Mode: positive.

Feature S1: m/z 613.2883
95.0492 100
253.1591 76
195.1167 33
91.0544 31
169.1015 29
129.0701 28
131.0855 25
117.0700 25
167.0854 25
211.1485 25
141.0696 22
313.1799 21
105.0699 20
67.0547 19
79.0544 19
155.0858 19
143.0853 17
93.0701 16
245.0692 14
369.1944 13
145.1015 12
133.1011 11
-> Low-mass fragments fit 169.1015 C13H13+, 155.0858 C12H11+, 145.1015 C11H13+, 143.0853 C11H11+, 141.0696 C11H9+, 133.1011 C10H13+, 131.0855 C10H11+, 129.0701 C10H9+, 117.0700 C9H9+, 105.0699 C8H9+, 95.0492 C6H7O+, 93.0701 C7H9+, 91.0544 C7H7+, 79.0544 C6H7+, 67.0547 C5H7+. Retention time: 4.4 min.

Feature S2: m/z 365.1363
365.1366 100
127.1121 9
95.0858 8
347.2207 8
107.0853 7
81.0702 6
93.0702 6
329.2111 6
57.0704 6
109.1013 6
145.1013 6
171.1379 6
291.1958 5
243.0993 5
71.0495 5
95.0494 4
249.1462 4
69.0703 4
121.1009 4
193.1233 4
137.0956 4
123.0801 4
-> Tentative composition C20H22NaO5+. This scan alone may not settle the call. (p = 0.79). Retention time: 4.4 min.
Assigned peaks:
57.0704 = C4H9+
69.0703 = C5H9+
71.0495 = C4H7O+
81.0702 = C6H9+
93.0702 = C7H9+
95.0494 = C6H7O+
95.0858 = C7H11+
107.0853 = C8H11+
109.1013 = C8H13+
121.1009 = C9H13+
123.0801 = C8H11O+
127.1121 = C8H15O+
137.0956 = C9H13O+
145.1013 = C11H13+
193.1233 = C12H17O2+ (C8H5NaO3 lost)
243.0993 = C13H16NaO3+ (C7H6O2 lost)
365.1366 = C20H22NaO5+ (precursor)

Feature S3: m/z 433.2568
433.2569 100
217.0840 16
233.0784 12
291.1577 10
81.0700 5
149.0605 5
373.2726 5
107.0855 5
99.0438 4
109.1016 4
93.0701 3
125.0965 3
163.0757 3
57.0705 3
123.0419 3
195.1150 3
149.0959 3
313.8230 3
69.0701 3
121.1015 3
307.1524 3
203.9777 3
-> Tentative composition C23H38NaO6+. This scan alone may not settle the call. (p = 0.76). Retention time: 4.4 min.
Assigned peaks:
57.0705 = C4H9+
69.0701 = C5H9+
81.0700 = C6H9+
93.0701 = C7H9+
99.0438 = C5H7O2+
107.0855 = C8H11+
109.1016 = C8H13+
121.1015 = C9H13+
123.0419 = C5H8NaO2+
125.0965 = C8H13O+
149.0605 = C9H9O2+
149.0959 = C10H13O+
163.0757 = C10H11O2+
217.0840 = C11H14NaO3+
233.0784 = C11H14NaO4+
291.1577 = C15H24NaO4+ (C8H14O2 lost)
307.1524 = C15H24NaO5+ (C8H14O lost)
433.2569 = C23H38NaO6+ (precursor)

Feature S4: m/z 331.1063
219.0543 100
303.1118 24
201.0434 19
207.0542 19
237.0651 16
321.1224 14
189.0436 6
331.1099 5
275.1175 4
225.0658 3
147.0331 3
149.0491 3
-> Likely metal adduct ion. (p = 0.88). Retention time: 4.4 min.

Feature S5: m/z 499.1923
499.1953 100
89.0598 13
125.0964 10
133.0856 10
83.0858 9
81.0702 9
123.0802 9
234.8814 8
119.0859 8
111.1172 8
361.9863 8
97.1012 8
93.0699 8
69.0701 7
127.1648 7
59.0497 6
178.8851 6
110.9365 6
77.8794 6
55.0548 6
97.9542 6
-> Tentative composition C25H32NaO9+. This scan alone may not settle the call. (p = 0.72). Retention time: 4.4 min.
Assigned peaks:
55.0548 = C4H7+
59.0497 = C3H7O+
69.0701 = C5H9+
81.0702 = C6H9+
83.0858 = C6H11+
89.0598 = C4H9O2+
93.0699 = C7H9+
97.1012 = C7H13+
111.1172 = C8H15+
119.0859 = C9H11+
123.0802 = C8H11O+
125.0964 = C8H13O+
133.0856 = C6H13O3+
499.1953 = C25H32NaO9+ (precursor)

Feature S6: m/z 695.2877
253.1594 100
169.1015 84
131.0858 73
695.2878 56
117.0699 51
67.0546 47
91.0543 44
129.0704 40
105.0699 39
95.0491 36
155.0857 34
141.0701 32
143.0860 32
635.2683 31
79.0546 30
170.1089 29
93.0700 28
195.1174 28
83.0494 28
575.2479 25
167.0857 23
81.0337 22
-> Tentative composition C32H48NaO15+. This ion alone may not settle the call. (p = 0.65). Retention time: 4.4 min.
Assigned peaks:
67.0546 = C5H7+
79.0546 = C6H7+
81.0337 = C5H5O+
83.0494 = C5H7O+
91.0543 = C7H7+
93.0700 = C7H9+
95.0491 = C6H7O+
105.0699 = C8H9+
117.0699 = C9H9+
129.0704 = C10H9+
131.0858 = C10H11+
141.0701 = C11H9+
143.0860 = C11H11+
155.0857 = C12H11+
167.0857 = C13H11+
169.1015 = C13H13+
170.1089 = C13H14+•
195.1174 = C15H15+
253.1594 = C18H21O+
635.2683 = C30H44NaO13+ (C2H4O2 lost)
695.2878 = C32H48NaO15+ (precursor)

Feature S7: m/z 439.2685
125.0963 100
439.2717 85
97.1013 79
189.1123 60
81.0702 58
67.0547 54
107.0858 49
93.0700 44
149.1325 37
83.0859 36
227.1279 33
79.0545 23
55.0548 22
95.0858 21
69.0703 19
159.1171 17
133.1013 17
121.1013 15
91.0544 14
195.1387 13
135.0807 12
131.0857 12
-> Tentative composition C24H39O7+. (p = 0.74). Retention time: 4.4 min.
Assigned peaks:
55.0548 = C4H7+
67.0547 = C5H7+
69.0703 = C5H9+
79.0545 = C6H7+
81.0702 = C6H9+
83.0859 = C6H11+
91.0544 = C7H7+
93.0700 = C7H9+
95.0858 = C7H11+
97.1013 = C7H13+
107.0858 = C8H11+
121.1013 = C9H13+
125.0963 = C8H13O+
131.0857 = C10H11+
133.1013 = C10H13+
135.0807 = C9H11O+
149.1325 = C11H17+
159.1171 = C12H15+
189.1123 = C9H17O4+
195.1387 = C12H19O2+
227.1279 = C12H19O4+
439.2717 = C24H39O7+ (precursor)

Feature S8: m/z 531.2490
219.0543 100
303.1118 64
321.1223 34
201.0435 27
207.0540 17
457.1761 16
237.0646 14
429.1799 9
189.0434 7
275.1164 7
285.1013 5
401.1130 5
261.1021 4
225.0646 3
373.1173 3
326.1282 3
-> Ranked ion formulas (unconfirmed): C23H39N4O8S+ (96% of fragment height). Retention time: 4.4 min.

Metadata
Organism: Homo sapiens
Instrument: Q Exactive
This injection: time: day 10; clinical group: Staphylococcus aureus device infection; treatment: bacteriophage therapy with antibiotics; method: C18 reverse phase, positive ESI, Q Exactive; material: saliva swab; extract: methanol-water (4:1)
Data set: Bacteriophage
Tags: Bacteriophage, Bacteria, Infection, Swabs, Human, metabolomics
